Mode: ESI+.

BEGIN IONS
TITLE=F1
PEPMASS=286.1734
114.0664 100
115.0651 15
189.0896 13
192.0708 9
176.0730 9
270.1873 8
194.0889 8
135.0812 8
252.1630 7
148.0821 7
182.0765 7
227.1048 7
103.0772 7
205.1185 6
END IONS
Unknown. It comes off at 2.8 min.

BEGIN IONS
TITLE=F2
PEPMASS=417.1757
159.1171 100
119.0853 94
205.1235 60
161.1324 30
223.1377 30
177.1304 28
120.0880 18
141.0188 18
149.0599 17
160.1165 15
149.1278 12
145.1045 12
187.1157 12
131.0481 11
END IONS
Tentative composition C19H29O10+. Confidence 0.83. It comes off at 3.2 min.
Peak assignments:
- 119.0853 C9H11+
- 131.0481 C9H7O+
- 141.0188 C6H5O4+
- 149.0599 C9H9O2+
- 159.1171 C12H15+
- 161.1324 C12H17+
- 205.1235 C13H17O2+

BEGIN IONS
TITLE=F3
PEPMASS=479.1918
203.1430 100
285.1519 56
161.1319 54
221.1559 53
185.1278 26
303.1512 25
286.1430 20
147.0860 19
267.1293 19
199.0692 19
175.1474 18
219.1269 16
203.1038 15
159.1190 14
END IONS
Low-mass fragments fit 161.1319 C12H17+. It comes off at 3.3 min.

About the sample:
Source given for the study: animalia
Acquired on: maXis
Preparation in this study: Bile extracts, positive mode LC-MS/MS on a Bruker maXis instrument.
Material: bile
Method: positive mode LC-MS/MS, maXis
Project: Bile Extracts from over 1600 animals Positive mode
